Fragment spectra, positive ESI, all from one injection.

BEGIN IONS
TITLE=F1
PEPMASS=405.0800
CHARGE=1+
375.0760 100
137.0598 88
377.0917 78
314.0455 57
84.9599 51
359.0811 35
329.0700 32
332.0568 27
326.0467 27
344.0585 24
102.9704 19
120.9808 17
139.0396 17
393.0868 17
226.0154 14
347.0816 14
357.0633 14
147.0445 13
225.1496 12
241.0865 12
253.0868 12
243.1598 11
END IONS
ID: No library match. Formula: undetermined. Fragments with one fitting formula: 139.0396 C7H7O3+. tR 1.7 min.

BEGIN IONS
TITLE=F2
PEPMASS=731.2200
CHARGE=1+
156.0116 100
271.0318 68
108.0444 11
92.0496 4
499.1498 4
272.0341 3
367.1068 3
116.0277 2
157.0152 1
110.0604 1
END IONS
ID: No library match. Formula candidates: C26H44N4O16PS+, score 0.89. Top candidate: [M+H]+ of C26H43N4O16PS. If C26H44N4O16PS+: fragments: 156.0116 C6H6NO2S+, 108.0444 C6H6NO+, 92.0496 C6H6N+. tR 2.2 min.

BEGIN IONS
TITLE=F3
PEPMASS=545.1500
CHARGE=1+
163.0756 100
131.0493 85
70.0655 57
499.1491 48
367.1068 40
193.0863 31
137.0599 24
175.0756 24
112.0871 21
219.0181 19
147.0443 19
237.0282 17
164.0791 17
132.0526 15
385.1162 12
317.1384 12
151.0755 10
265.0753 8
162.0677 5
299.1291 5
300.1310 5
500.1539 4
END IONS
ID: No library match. Formula: undetermined. Fragments with one fitting formula: 112.0871 C5H10N3+, 70.0655 C4H8N+. Commonly read as 70.0655 (proline immonium), though other structures fit. tR 2.2 min.

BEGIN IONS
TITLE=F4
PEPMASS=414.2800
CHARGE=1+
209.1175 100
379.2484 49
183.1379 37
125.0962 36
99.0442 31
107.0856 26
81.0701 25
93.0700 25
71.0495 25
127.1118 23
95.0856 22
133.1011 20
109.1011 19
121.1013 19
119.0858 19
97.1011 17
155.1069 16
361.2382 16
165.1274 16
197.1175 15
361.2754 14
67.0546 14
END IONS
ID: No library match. Formula: undetermined. Fragments with one fitting formula: 165.1274 C11H17O+, 155.1069 C9H15O2+, 127.1118 C8H15O+, 119.0858 C9H11+, 109.1011 C8H13+, 107.0856 C8H11+, 99.0442 C5H7O2+, 97.1011 C7H13+, 95.0856 C7H11+, 93.0700 C7H9+, 81.0701 C6H9+, 71.0495 C4H7O+, 67.0546 C5H7+. tR 4.4 min.

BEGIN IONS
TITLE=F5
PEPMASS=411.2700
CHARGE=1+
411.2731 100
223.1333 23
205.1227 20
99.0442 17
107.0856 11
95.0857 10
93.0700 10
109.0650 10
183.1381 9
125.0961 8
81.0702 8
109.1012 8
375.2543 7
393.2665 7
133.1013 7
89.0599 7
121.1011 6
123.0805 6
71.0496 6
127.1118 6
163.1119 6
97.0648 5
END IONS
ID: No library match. Formula candidates: C18H39N2O8+, score 0.11. Fragments with one fitting formula: 163.1119 C11H15O+, 127.1118 C8H15O+, 109.1012 C8H13+, 109.0650 C7H9O+, 107.0856 C8H11+, 99.0442 C5H7O2+, 97.0648 C6H9O+, 95.0857 C7H11+, 93.0700 C7H9+, 89.0599 C4H9O2+, 81.0702 C6H9+, 71.0496 C4H7O+. Commonly read as 89.0599 (polyethylene glycol unit), though other structures fit. tR 4.5 min.

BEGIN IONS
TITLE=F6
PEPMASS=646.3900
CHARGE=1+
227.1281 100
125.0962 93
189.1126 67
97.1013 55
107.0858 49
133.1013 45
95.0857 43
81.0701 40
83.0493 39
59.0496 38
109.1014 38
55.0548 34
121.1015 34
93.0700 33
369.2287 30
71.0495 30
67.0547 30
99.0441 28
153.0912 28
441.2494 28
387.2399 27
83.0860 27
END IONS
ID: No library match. Formula: undetermined. Fragments with one fitting formula: 109.1014 C8H13+, 107.0858 C8H11+, 99.0441 C5H7O2+, 97.1013 C7H13+, 95.0857 C7H11+, 93.0700 C7H9+, 83.0860 C6H11+, 83.0493 C5H7O+, 81.0701 C6H9+, 71.0495 C4H7O+, 67.0547 C5H7+, 59.0496 C3H7O+, 55.0548 C4H7+. tR 4.9 min.

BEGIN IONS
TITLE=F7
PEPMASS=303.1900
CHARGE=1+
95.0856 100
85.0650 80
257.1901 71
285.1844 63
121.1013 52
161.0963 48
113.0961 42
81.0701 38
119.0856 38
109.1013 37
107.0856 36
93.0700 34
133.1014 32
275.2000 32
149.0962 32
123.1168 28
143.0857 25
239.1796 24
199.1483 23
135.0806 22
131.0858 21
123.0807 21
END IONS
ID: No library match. Formula: undetermined. Fragments with one fitting formula: 143.0857 C11H11+, 131.0858 C10H11+, 123.1168 C9H15+, 119.0856 C9H11+, 113.0961 C7H13O+, 109.1013 C8H13+, 107.0856 C8H11+, 95.0856 C7H11+, 93.0700 C7H9+, 85.0650 C5H9O+, 81.0701 C6H9+. tR 4.9 min.

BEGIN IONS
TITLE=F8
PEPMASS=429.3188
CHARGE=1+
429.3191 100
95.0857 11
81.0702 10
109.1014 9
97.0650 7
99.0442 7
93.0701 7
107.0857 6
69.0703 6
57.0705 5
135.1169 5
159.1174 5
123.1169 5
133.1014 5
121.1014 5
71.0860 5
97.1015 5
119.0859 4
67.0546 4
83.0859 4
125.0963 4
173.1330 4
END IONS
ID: Best ion formula, uncertain: C22H46NaO6+. A better scan would help confirm this. tR 5.2 min.
Fragment ions: 429.3191 = C22H46NaO6+ precursor; 173.1330 = C13H17+; 159.1174 = C12H15+; 135.1169 = C10H15+; 123.1169 = C9H15+; 119.0859 = C9H11+; 109.1014 = C8H13+; 107.0857 = C8H11+; 99.0442 = C5H7O2+; 97.1015 = C7H13+; 97.0650 = C6H9O+; 95.0857 = C7H11+; 93.0701 = C7H9+; 83.0859 = C6H11+; 81.0702 = C6H9+; 71.0860 = C5H11+; 69.0703 = C5H9+; 67.0546 = C5H7+; 57.0705 = C4H9+

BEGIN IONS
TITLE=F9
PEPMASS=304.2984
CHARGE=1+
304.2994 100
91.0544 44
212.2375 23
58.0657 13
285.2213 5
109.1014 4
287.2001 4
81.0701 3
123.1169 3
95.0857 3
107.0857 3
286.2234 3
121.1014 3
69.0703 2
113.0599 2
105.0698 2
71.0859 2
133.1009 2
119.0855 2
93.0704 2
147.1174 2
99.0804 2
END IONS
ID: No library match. Formula: undetermined. Fragments with one fitting formula: 123.1169 C9H15+, 109.1014 C8H13+, 107.0857 C8H11+, 105.0698 C8H9+, 95.0857 C7H11+, 91.0544 C7H7+, 81.0701 C6H9+, 71.0859 C5H11+, 69.0703 C5H9+, 58.0657 C3H8N+. Commonly read as 91.0544 (benzyl or tropylium), though other structures fit. tR 5.3 min.

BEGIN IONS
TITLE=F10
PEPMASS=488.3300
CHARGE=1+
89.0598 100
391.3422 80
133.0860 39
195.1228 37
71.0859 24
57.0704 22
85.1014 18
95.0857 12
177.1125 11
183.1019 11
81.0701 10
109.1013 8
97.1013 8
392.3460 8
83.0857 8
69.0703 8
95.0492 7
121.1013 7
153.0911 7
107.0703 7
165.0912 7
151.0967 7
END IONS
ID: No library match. Formula: undetermined. Fragments with one fitting formula: 151.0967 C6H15O4+, 109.1013 C8H13+, 107.0703 C4H11O3+, 97.1013 C7H13+, 95.0857 C7H11+, 95.0492 C6H7O+, 89.0598 C4H9O2+, 85.1014 C6H13+, 83.0857 C6H11+, 81.0701 C6H9+, 71.0859 C5H11+, 69.0703 C5H9+, 57.0704 C4H9+. Commonly read as 89.0598 (polyethylene glycol unit), though other structures fit. tR 5.5 min.

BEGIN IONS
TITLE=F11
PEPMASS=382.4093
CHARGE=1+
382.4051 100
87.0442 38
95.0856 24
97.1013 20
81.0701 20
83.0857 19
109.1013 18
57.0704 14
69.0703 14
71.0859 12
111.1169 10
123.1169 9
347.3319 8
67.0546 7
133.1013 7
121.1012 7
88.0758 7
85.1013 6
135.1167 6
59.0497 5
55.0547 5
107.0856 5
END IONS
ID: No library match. Formula: undetermined. Fragments with one fitting formula: 135.1167 C10H15+, 123.1169 C9H15+, 111.1169 C8H15+, 109.1013 C8H13+, 107.0856 C8H11+, 97.1013 C7H13+, 95.0856 C7H11+, 88.0758 C4H10NO+, 87.0442 C4H7O2+, 85.1013 C6H13+, 83.0857 C6H11+, 81.0701 C6H9+, 71.0859 C5H11+, 69.0703 C5H9+, 67.0546 C5H7+, 59.0497 C3H7O+, 57.0704 C4H9+, 55.0547 C4H7+. tR 5.9 min.

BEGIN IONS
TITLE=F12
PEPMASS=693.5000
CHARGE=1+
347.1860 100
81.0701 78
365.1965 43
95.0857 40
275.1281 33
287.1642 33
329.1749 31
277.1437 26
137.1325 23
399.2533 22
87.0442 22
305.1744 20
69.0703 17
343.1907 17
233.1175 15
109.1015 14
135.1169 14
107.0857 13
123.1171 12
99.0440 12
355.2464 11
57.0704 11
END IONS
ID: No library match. Formula: undetermined. Fragments with one fitting formula: 137.1325 C10H17+, 135.1169 C10H15+, 123.1171 C9H15+, 109.1015 C8H13+, 107.0857 C8H11+, 99.0440 C5H7O2+, 95.0857 C7H11+, 87.0442 C4H7O2+, 81.0701 C6H9+, 69.0703 C5H9+, 57.0704 C4H9+. tR 6.5 min.

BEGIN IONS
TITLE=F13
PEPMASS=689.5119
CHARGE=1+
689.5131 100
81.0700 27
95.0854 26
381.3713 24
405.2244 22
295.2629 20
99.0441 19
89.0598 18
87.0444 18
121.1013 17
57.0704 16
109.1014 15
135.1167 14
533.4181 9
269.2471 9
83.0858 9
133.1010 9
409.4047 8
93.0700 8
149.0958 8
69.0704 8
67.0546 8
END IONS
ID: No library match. Formula: undetermined. Fragments with one fitting formula: 135.1167 C10H15+, 109.1014 C8H13+, 99.0441 C5H7O2+, 95.0854 C7H11+, 93.0700 C7H9+, 89.0598 C4H9O2+, 87.0444 C4H7O2+, 83.0858 C6H11+, 81.0700 C6H9+, 69.0704 C5H9+, 67.0546 C5H7+, 57.0704 C4H9+. Commonly read as 89.0598 (polyethylene glycol unit), though other structures fit. tR 6.7 min.

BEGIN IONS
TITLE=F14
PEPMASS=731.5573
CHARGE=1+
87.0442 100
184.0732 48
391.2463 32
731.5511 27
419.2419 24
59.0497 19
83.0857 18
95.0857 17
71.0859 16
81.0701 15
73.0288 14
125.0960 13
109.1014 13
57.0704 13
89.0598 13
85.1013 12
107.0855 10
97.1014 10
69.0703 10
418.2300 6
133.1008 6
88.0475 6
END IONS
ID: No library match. Formula: undetermined. Fragments with one fitting formula: 109.1014 C8H13+, 107.0855 C8H11+, 97.1014 C7H13+, 95.0857 C7H11+, 89.0598 C4H9O2+, 87.0442 C4H7O2+, 85.1013 C6H13+, 83.0857 C6H11+, 81.0701 C6H9+, 73.0288 C3H5O2+, 71.0859 C5H11+, 69.0703 C5H9+, 59.0497 C3H7O+, 57.0704 C4H9+. tR 6.9 min.

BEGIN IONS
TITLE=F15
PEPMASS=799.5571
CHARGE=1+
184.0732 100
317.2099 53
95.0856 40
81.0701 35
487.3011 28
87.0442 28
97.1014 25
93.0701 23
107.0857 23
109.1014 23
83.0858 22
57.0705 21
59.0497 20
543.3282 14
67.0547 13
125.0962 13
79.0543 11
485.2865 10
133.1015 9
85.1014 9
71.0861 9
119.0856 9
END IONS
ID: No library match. Formula: undetermined. Fragments with one fitting formula: 119.0856 C9H11+, 109.1014 C8H13+, 107.0857 C8H11+, 97.1014 C7H13+, 95.0856 C7H11+, 93.0701 C7H9+, 87.0442 C4H7O2+, 85.1014 C6H13+, 83.0858 C6H11+, 81.0701 C6H9+, 79.0543 C6H7+, 71.0861 C5H11+, 67.0547 C5H7+, 59.0497 C3H7O+, 57.0705 C4H9+. tR 7.0 min.

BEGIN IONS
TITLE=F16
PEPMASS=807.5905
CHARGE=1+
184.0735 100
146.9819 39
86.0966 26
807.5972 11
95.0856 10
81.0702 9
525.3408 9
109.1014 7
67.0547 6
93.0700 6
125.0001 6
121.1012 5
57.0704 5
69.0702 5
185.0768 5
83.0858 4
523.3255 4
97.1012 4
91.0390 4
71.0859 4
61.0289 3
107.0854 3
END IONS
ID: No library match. Formula: undetermined. Fragments with one fitting formula: 109.1014 C8H13+, 95.0856 C7H11+, 93.0700 C7H9+, 86.0966 C5H12N+, 81.0702 C6H9+, 69.0702 C5H9+, 67.0547 C5H7+, 57.0704 C4H9+. tR 7.7 min.

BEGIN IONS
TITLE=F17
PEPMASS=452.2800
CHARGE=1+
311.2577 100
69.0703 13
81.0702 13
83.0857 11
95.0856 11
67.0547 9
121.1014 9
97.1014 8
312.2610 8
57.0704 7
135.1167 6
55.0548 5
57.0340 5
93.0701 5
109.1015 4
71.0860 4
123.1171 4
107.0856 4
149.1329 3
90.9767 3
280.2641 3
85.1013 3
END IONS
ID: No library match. Formula candidates: C28H38NO4+, score 0.87. If C28H38NO4+: fragment formulas: 135.1167 C10H15+, 109.1015 C8H13+, 97.1014 C7H13+, 95.0856 C7H11+, 93.0701 C7H9+, 83.0857 C6H11+, 81.0702 C6H9+, 71.0860 C5H11+, 69.0703 C5H9+, 67.0547 C5H7+, 57.0704 C4H9+, 57.0340 C3H5O+, 55.0548 C4H7+. tR 7.7 min.

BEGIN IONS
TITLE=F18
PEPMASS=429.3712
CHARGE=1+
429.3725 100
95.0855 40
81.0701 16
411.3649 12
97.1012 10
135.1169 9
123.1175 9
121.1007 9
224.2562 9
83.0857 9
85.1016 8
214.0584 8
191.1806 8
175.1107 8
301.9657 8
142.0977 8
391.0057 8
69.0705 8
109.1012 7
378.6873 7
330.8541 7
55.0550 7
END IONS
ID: C29H49O2+; most likely C29H48O2 as [M+H]+. No structure assigned. Class: Steroids and steroid derivatives. A better scan would help confirm this. tR 8.8 min.
Ranked candidates for C29H48O2 [M+H]+: CCC(CCC(C)C1CCC2C3C(=O)C=C4CC(O)CCC4(C)C3CCC12C)C(C)C: 24%; Stigmastane-3,6-dione, CCC(CCC(C)C1CCC2C3CC(=O)C4CC(=O)CCC4(C)C3CCC12C)C(C)C: 7%; CCC(CCC(C)C1CCC2C3C(C=O)=C4CC(O)CCC4(C)C3CCC12C)C(C)C: 5%; CCC(CCC(C)C1CCC2C3C(=O)C(=O)C4CCCCC4(C)C3CCC12C)C(C)C: 3%; CC(C)C(C)CCCC(C)C1CCC2C3CC=C4CC(=O)C(O)CC4(C)C3CCC12C: 3%; not listed: 58%
Fragment ions: 429.3725 = C29H49O2+ precursor; 191.1806 = C14H23+; 135.1169 = C10H15+; 123.1175 = C9H15+; 109.1012 = C8H13+; 97.1012 = C7H13+; 95.0855 = C7H11+; 85.1016 = C6H13+; 83.0857 = C6H11+; 81.0701 = C6H9+; 69.0705 = C5H9+; 55.0550 = C4H7+

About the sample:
Species: Homo sapiens
MS platform: Q Exactive
Method: C18 positive ESI, Q Exactive
Material: arm skin
Extract: ethanol-water (9:1)
Clinical group: healthy
Title: Amerindians UrbanizationGradient
